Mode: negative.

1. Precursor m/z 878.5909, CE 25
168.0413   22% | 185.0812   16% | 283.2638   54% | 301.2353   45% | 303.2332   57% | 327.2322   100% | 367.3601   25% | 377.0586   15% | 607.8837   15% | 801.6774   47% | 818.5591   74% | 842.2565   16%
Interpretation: Fragments: 377.0586 C21H14O5P-, 327.2322 C22H31O2-, 303.2332 C20H31O2-, 283.2638 C18H35O2-, 185.0812 C9H13O4-. Likely the lipid PC 40:6 (C48H84NO8P, [M+HCOO]-). Retention 13.0 min.

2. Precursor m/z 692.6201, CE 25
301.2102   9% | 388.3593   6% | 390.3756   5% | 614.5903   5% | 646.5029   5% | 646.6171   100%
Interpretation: The ion is C43H82NO5-. A better scan would help confirm this. Retention 13.0 min.

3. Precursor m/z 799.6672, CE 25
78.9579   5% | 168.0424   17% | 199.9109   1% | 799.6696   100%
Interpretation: C46H92N2O6P-; most likely C46H93N2O6P as [M-H]-. No structure assigned. Retention 13.1 min.

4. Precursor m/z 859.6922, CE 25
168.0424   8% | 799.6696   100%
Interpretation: C48H96N2O8P-; most likely C47H95N2O6P as [M+HCOO]-. No structure assigned. Retention 12.9 min.

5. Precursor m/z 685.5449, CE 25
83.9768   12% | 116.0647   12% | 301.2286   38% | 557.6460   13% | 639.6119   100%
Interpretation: Reads as inorganic or metal-containing ion. Retention 13.2 min.

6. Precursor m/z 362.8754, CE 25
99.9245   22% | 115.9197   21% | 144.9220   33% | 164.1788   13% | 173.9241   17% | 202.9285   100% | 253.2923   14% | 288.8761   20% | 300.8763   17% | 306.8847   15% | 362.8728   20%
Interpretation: Reads as inorganic or metal-containing ion. Retention 13.1 min.

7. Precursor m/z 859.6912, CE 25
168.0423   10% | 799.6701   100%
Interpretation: Fragment formulas: 799.6701 C46H92N2O6P-, 168.0423 C4H11NO4P-. C48H96N2O8P-; most likely C47H95N2O6P as [M+HCOO]-. No structure assigned. Retention 13.1 min.

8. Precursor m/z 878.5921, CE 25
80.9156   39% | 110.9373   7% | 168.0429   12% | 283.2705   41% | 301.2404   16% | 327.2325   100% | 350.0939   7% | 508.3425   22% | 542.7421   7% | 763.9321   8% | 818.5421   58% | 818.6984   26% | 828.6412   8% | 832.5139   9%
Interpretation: C49H85NO10P-; most likely C48H84NO8P as [M+HCOO]-. No structure assigned. Retention 12.9 min.

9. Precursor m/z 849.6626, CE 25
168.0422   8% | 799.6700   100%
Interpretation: Ion formula probably C47H95ClN2O6P-. Retention 13.1 min.

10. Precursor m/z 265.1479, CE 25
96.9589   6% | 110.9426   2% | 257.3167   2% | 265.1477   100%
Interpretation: Ion formula probably C12H25O4S-. Retention 13.2 min.

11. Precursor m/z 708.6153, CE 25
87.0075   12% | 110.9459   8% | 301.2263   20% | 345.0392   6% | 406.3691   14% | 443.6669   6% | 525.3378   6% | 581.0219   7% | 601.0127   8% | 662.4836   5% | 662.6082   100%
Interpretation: Ion formula probably C43H82NO6-. Retention 13.1 min.

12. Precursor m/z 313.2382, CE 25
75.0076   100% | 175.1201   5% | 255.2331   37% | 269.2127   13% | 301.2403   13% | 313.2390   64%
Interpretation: C18H33O4-; most likely C18H34O4 as [M-H]-. No structure assigned. Retention 12.9 min.

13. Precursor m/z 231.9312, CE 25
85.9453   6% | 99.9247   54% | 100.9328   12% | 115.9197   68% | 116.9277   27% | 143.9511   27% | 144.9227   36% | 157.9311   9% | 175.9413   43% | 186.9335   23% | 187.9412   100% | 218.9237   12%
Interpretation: Reads as inorganic or metal-containing ion. Retention 13.0 min.

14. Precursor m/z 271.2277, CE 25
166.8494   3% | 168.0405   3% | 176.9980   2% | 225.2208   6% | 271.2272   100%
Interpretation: Ion formula probably C16H31O3-. Retention 12.8 min.

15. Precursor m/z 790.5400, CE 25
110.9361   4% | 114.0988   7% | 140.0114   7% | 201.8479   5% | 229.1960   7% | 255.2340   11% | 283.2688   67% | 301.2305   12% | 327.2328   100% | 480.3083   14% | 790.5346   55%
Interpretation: Main product ions: 480.3083 C23H47NO7P-, 327.2328 C22H31O2-, 229.1960 C17H25-, 140.0114 C2H7NO4P-. C45H77NO8P-; most likely C45H78NO8P as [M-H]-. No structure assigned. Likely class: Glycerophospholipids. Retention 13.0 min.

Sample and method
Species: Mus musculus
Acquired on: Thermo Q Exactive Plus Orbitrap
Time: 3 h NAC
Method: negative mode, reversed phase C18
Genotype: wild type
Material: liver
Treatment: 24 h fasting then N-acetylcysteine
Sample: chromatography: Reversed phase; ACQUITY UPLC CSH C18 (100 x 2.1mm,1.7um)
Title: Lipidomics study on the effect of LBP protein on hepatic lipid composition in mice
